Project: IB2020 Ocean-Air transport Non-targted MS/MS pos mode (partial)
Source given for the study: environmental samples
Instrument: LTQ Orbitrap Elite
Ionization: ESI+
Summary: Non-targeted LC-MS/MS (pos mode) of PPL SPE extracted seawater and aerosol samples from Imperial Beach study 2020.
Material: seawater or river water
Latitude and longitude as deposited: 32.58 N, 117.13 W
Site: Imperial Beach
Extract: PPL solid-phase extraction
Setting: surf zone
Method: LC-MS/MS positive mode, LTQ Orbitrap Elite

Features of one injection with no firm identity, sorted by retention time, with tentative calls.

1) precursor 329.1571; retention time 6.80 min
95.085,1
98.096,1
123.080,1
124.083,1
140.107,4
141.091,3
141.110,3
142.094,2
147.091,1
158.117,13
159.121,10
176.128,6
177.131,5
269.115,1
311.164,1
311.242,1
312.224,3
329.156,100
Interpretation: By mass alone: 158.117 C8H16NO2+, 147.091 C9H11N2+, 141.091 C8H13O2+, 140.107 C8H14NO+, 123.080 C8H11O+, 98.096 C6H12N+, 95.085 C7H11+.

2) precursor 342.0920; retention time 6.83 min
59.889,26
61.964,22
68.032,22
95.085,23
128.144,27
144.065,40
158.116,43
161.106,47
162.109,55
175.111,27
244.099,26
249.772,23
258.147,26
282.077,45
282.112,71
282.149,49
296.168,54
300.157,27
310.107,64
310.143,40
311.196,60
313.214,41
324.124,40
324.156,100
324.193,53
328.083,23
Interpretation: By mass alone: 144.065 C6H10NO3+, 95.085 C7H11+.

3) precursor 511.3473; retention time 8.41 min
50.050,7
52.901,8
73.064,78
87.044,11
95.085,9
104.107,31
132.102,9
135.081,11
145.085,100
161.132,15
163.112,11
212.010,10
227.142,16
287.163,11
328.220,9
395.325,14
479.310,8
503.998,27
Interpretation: Best ion formula, uncertain: C25H51O10+. Another ion of the same compound would help confirm this. Confidence 0.76.
Peaks: 227.142 C16H19O+ | 163.112 C11H15O+ | 161.132 C12H17+ | 145.085 C7H13O3+ | 135.081 C9H11O+ | 95.085 C7H11+ | 87.044 C4H7O2+ | 73.064 C4H9O+

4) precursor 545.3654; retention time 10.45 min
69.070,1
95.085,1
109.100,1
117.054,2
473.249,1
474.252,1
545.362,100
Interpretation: Tentatively CCCCCCCCCCCCOCCOCCOCCOCCOCCOCCOCC(=O)OC or a related isomer (C27H54O9, [M+Na]+). Likely class: Carboxylic acids and derivatives. Another ion of the same compound would help confirm this. Confidence 0.69.
Peaks: 545.362 C27H54NaO9+ (precursor) | 117.054 C5H9O3+ | 109.100 C8H13+ | 95.085 C7H11+ | 69.070 C5H9+

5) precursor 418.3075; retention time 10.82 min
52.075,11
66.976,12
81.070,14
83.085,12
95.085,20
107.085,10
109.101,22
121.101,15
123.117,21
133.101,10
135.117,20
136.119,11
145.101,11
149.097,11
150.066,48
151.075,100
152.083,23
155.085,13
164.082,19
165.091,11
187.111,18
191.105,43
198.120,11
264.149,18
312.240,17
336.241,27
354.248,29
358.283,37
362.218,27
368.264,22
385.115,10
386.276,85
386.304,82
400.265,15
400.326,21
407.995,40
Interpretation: By mass alone: 155.085 C12H11+, 151.075 C9H11O2+, 145.101 C11H13+, 135.117 C10H15+, 133.101 C10H13+, 123.117 C9H15+, 121.101 C9H13+, 109.101 C8H13+, 107.085 C8H11+, 95.085 C7H11+, 83.085 C6H11+, 81.070 C6H9+.

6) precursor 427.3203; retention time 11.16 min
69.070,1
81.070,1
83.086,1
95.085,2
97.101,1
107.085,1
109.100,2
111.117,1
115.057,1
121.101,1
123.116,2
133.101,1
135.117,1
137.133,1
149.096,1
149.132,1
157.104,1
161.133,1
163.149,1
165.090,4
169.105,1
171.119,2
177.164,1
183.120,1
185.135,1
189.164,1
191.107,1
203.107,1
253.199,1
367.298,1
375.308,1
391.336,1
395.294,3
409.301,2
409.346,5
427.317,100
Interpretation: Best ion formula, uncertain: C28H43O3+. Confidence 0.84.
Peaks: 427.317 C28H43O3+ (precursor) | 395.294 C27H39O2+ | 367.298 C26H39O+ | 177.164 C13H21+ | 165.090 C10H13O2+ | 161.133 C12H17+ | 149.132 C11H17+ | 149.096 C10H13O+ | 137.133 C10H17+ | 135.117 C10H15+ | 133.101 C10H13+ | 123.116 C9H15+ | 121.101 C9H13+ | 111.117 C8H15+ | 109.100 C8H13+ | 107.085 C8H11+ | 97.101 C7H13+ | 95.085 C7H11+ | 83.086 C6H11+ | 81.070 C6H9+ | 69.070 C5H9+

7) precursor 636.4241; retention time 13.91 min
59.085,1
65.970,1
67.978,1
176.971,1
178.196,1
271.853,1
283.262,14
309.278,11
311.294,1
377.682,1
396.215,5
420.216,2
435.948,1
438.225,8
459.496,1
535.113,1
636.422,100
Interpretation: Formula candidates: C39H58NO6+, score 0.16.
